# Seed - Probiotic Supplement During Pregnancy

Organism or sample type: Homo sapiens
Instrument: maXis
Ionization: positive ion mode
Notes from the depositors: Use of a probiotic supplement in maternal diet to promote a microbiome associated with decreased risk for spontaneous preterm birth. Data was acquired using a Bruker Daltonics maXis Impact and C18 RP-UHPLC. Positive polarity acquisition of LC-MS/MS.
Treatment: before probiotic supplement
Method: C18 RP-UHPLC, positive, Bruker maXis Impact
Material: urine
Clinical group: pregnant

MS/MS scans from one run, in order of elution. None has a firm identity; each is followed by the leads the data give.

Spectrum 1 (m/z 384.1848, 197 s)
119.087:11(C9H11+)  125.098:11  129.069:10  131.087:28(C10H11+)  133.101:19(C10H13+)  137.097:22(C9H13O+)  143.087:11(C11H11+)  145.101:21(C11H13+)  147.082:24(C10H11O+)  155.084:12  157.102:27(C12H13+)  159.118:16(C12H15+)  161.096:12(C11H13O+)  165.092:16(C10H13O2+)  189.055:31(C11H9O3+)  195.119:14  207.065:17  207.099:14  209.126:13  251.180:100  252.182:22  268.207:73  269.193:18  270.223:10  286.217:47(C19H28NO+ (loss of H2O4S))  349.147:19(C19H25O4S+ (loss of H2O + NH3))  366.177:16  384.183:15(C19H30NO5S+ precursor)
Result: Best ion formula, uncertain: C19H30NO5S+. (p = 0.55).
Possible structures for C19H29NO5S [M+H]+ (probability): CC12CCC3C(C(O)C=C4CC(OS(N)(=O)=O)CCC43C)C1CCC2=O 0.33 | something else 0.67

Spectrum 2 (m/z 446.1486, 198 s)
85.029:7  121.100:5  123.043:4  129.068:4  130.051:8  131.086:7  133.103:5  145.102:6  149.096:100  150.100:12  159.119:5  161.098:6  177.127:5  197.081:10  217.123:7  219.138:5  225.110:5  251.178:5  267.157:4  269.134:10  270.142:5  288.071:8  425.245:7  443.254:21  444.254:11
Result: Fragments with one fitting formula: 149.096 C10H13O+, 131.086 C10H11+.

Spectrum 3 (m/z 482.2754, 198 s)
107.086:8(C8H11+)  133.101:13(C10H13+)  145.102:11(C11H13+)  147.117:14(C11H15+)  159.117:14(C12H15+)  163.112:7(C11H15O+)  171.117:9(C13H15+)  189.128:8(C13H17O+)  197.081:7(C10H13O4+)  199.149:9(C15H19+)  201.164:71(C15H21+)  202.168:13  203.070:10(C12H11O3+)  215.180:27(C16H23+)  219.175:12(C15H23O+)  253.196:64(C19H25+)  254.198:12  270.223:21(C19H28N+)  271.206:76(C19H27O+)  272.210:15  281.148:15  288.233:53(C19H30NO+)  289.232:14  306.244:92(C19H32NO2+)  307.116:13  307.247:21  464.264:9(C25H38NO7+ (loss of H2O))  482.275:100(C25H40NO8+ precursor)
Result: C25H40NO8+; most likely C25H39NO8 as [M+H]+. No structure assigned. Likely class: Steroids and steroid derivatives. (p = 0.90)

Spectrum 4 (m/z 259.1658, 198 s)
83.060:8(C4H7N2+)  84.045:45(C4H6NO+)  95.086:22(C7H11+)  129.066:7(C5H9N2O2+)  130.051:100(C5H8NO3+)  130.122:8(C7H16NO+)  131.053:6  147.078:9(C5H11N2O3+)
Result: Tentatively 4-methylhexanoylglutamine, CCC(C)CCC(=O)NC(CCC(N)=O)C(=O)O or a related isomer (C12H22N2O4, [M+H]+). Likely class: Carboxylic acids and derivatives. (p = 0.52).
Possible structures for C12H22N2O4 [M+H]+ (probability): Gln-C7:0, CCCCCCC(=O)NC(CCC(N)=O)C(=O)O 0.30 | 4-methylhexanoylglutamine, CCC(C)CCC(=O)NC(CCC(N)=O)C(=O)O 0.14 | CC(C)CCCC(=O)NC(CCC(N)=O)C(=O)O (in silico) 0.04 | something else 0.52

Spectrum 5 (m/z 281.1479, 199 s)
80.051:4  81.069:6  85.029:100(C4H5O2+)  95.087:13(C7H11+)  98.975:5  105.070:5(C8H9+)  107.085:8(C8H11+)  111.045:5(C6H7O2+)  121.103:5  123.117:10(C9H15+)  131.084:5  133.100:5  134.097:26(C9H12N+)  144.104:16  147.116:8  151.050:5(C7H7N2O2+)  152.032:9(C5H7NNaO3+)  156.062:4  169.083:4  173.085:5  181.101:4  194.050:13  197.080:18(C8H14NaO4+ (loss of C4H8N2))  221.080:5(C10H14NaO4+ (loss of C2H8N2))  225.124:5(C11H17N2O3+ (loss of CH5NaO))  235.138:5  246.081:5  264.091:7
Result: Tentatively 4-methylhexanoylglutamine, CCC(C)CCC(=O)NC(CCC(N)=O)C(=O)O or a related isomer (C12H22N2O4, [M+Na]+). Likely class: Carboxylic acids and derivatives. This ion alone may not settle the call. (p = 0.52)

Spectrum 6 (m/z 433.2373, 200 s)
84.081:6(C5H10N+)  85.029:80(C4H5O2+)  107.086:7(C8H11+)  109.101:7(C8H13+)  119.087:5  122.027:11(C3H8NO2S+)  123.117:22(C9H15+)  130.087:42(C6H12NO2+)  131.086:4(C10H11+)  133.101:11(C10H13+)  144.102:29(C7H14NO2+)  145.105:7  147.117:5(C11H15+)  148.096:7  151.113:39(C10H15O+)  169.123:20(C10H17O2+)  179.072:5  221.081:8(C12H13O4+)  253.145:98(C14H21O4+)  254.149:13  255.153:5  256.156:21(C13H22NO4+)  298.202:9(C16H28NO4+)  312.218:5(C17H30NO4+)  313.226:8  314.241:6  346.205:5(C17H32NO4S+ (loss of C3H5NO2))  433.237:100(C20H37N2O6S+ precursor)
Result: Best ion formula, uncertain: C20H37N2O6S+. (p = 0.74)

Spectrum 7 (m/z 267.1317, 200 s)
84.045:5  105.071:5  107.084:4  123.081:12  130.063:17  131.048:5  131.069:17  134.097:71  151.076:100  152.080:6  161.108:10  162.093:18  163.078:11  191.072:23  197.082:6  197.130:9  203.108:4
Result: Fragments with one fitting formula: 123.081 C8H11O+.

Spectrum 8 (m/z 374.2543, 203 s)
69.069:4(C5H9+)  79.055:7(C6H7+)  85.029:10(C4H5O2+)  93.070:13(C7H9+)  97.065:11(C6H9O+)  107.086:17(C8H11+)  109.101:13(C8H13+)  135.117:100(C10H15+)  136.120:9  144.102:11(C7H14NO2+)  145.049:6(C6H9O4+)  153.128:42(C10H17O+)  154.132:5  171.138:26(C10H19O2+)  195.139:6(C12H19O2+)  297.170:9(C16H25O5+ (loss of C3H11NO))  374.254:78(C19H36NO6+ precursor)
Result: C19H36NO6+; most likely C19H35NO6 as [M+H]+. No structure assigned. (p = 0.78).
Possible structures for C19H35NO6 [M+H]+ (probability): CCCCCC(O)C1CCC(CC(=O)OC(CC(=O)[O-])C[N+](C)(C)C)O1 (in silico) 0.12 | something else 0.88

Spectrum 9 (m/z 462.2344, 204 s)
85.029:60(C4H5O2+)  107.087:7(C8H11+)  113.024:12(C5H5O3+)  125.097:8(C8H13O+)  141.019:19(C6H5O4+)  145.100:7  157.101:12(C12H13+)  158.046:8  159.027:11  164.070:8  170.059:17  192.066:34(C10H10NO3+)  203.072:7(C12H11O3+)  203.109:7  206.119:14(C12H16NO2+)  207.100:12  227.129:50(C12H19O4+)  248.127:24  266.140:12(C14H20NO4+)  286.200:7  287.124:7  320.132:9  332.151:26(C18H22NO5+)  444.227:7  446.328:41  447.326:11  460.287:8  462.234:100(C21H36NO10+ precursor)
Result: Best ion formula, uncertain: C21H36NO10+. (p = 0.55)

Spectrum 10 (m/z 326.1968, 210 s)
81.034:5(C5H5O+)  85.028:11(C4H5O2+)  93.070:10(C7H9+)  95.086:39(C7H11+)  123.081:100(C8H11O+)  124.084:8  125.095:7  144.103:16(C7H14NO2+)  165.093:6  183.102:8(C10H15O3+)  326.197:34(C17H28NO5+ precursor)
Result: Best ion formula, uncertain: C17H28NO5+. This spectrum alone may not be enough to confirm it. (p = 0.62)

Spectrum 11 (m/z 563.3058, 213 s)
125.096:4(C8H13O+)  169.058:5  203.111:20  220.137:5  276.120:5  293.148:100  294.151:14  295.152:6
Result: Best ion formula, uncertain: C26H44N4NaO8+. (p = 0.65)

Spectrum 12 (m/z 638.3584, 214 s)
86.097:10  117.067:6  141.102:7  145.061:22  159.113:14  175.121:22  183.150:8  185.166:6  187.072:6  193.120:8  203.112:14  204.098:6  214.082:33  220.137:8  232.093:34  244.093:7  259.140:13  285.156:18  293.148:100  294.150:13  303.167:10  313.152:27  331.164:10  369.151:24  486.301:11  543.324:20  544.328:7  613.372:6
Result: Fragments with one fitting formula: 159.113 C7H15N2O2+, 145.061 C5H9N2O3+, 141.102 C7H13N2O+, 117.067 C4H9N2O2+, 86.097 C5H12N+.

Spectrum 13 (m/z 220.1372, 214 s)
61.013:6  67.055:7(C5H7+)  69.070:7(C5H9+)  73.029:9(C3H5O2+)  79.054:18(C6H7+)  81.070:31(C6H9+)  83.048:9(C5H7O+)  83.086:67(C6H11+)  91.055:11(C7H7+)  95.086:6(C7H11+)  97.101:100(C7H13+)  98.104:6  101.096:12(C6H13O+)  105.070:7(C8H9+)  107.086:39(C8H11+)  115.057:19(C6H11S+)  125.096:65(C8H13O+ (loss of C2H9NOS))  126.100:7  143.106:23(C8H15O2+ (loss of C2H7NS))  203.110:13
Result: Best ion formula, uncertain: C10H22NO2S+. This spectrum alone may not be enough to confirm it. (p = 0.80)

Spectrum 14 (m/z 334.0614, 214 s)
85.029:100(C4H5O2+)  135.117:8(C10H15+)  144.102:15(C7H14NO2+)  172.956:23(C7H3Cl2O+)  174.953:17  190.966:5(C7H5Cl2O2+)  274.987:8(C11H9Cl2O4+ (loss of C3H9N))  276.985:6  334.061:13(C14H18Cl2NO4+ precursor)
Result: C14H18Cl2NO4+; most likely C14H17Cl2NO4 as [M+H]+. No structure assigned. Likely class: Benzene and substituted derivatives. (p = 0.71)

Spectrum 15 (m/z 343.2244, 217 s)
81.069:10(C6H9+)  84.082:7(C5H10N+)  85.029:100(C4H5O2+)  93.070:17(C7H9+)  95.087:16  103.037:7  107.085:20(C8H11+)  109.065:6(C7H9O+)  121.102:14(C9H13+)  123.116:15(C9H15+)  135.083:9  135.118:30(C10H15+)  139.110:6  140.104:7  141.017:9  143.084:6  144.102:33(C7H14NO2+)  145.102:13  147.118:12(C11H15+)  153.129:16  154.130:7  157.102:9(C12H13+)  163.112:26(C11H15O+)  164.113:8  181.126:14  326.210:7  341.190:7  343.225:45(C17H31N2O5+ precursor)
Result: C17H31N2O5+; most likely C17H30N2O5 as [M+H]+. No structure assigned. A better scan would help confirm this. (p = 0.74)

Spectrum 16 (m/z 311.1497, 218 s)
123.046:4  136.052:4  151.075:12(C9H11O2+)  153.055:8(C8H9O3+)  154.062:14(C8H10O3+•)  169.087:9(C9H13O3+)  182.056:10  197.081:100(C10H13O4+)  198.083:12
Result: C16H23O6+; most likely C16H22O6 as [M+H]+. No structure assigned. (p = 0.74).
Possible structures for C16H22O6 [M+H]+ (probability): COC1=C(OC)C(=O)C(CCC(C)CCC(=O)O)=C(C)C1=O 0.23 | COc1c(O)c(C)c2c(c1OC)OC(C)(CCC(=O)O)CC2 0.14 | something else 0.63

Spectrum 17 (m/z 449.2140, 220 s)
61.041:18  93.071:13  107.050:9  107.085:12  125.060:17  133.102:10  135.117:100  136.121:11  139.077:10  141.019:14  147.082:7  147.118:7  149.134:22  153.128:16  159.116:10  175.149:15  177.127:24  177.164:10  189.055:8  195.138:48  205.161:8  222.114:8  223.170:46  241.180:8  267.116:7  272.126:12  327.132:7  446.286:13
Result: Fragments with one fitting formula: 153.128 C10H17O+, 149.134 C11H17+, 147.118 C11H15+, 141.019 C6H5O4+, 135.117 C10H15+, 133.102 C10H13+, 125.060 C7H9O2+, 107.085 C8H11+.

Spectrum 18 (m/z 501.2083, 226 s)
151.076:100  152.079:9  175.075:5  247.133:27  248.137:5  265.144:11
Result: Ranked ion formulas (unconfirmed): C22H33N2O11+ 0.49.

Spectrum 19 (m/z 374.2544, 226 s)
69.072:2  83.086:4(C6H11+)  85.029:8(C4H5O2+)  93.070:9(C7H9+)  95.086:5(C7H11+)  97.065:10(C6H9O+)  97.102:3(C7H13+)  107.086:13(C8H11+)  109.102:8(C8H13+)  111.081:3(C7H11O+)  111.117:3(C8H15+)  113.097:3(C7H13O+)  127.112:16(C8H15O+)  135.117:59(C10H15+)  136.121:4  144.102:16(C7H14NO2+)  145.051:4(C6H9O4+)  149.133:5(C11H17+)  153.128:34(C10H17O+)  154.131:5  171.139:25(C10H19O2+)  172.141:3  195.137:3  213.077:6  297.170:20(C16H25O5+ (loss of C3H11NO))  298.173:3  374.254:100(C19H36NO6+ precursor)
Result: C19H36NO6+; most likely C19H35NO6 as [M+H]+. No structure assigned. (p = 0.81).
Possible structures for C19H35NO6 [M+H]+ (probability): CCCCCC(O)C1CCC(CC(=O)OC(CC(=O)[O-])C[N+](C)(C)C)O1 (in silico) 0.12 | something else 0.88
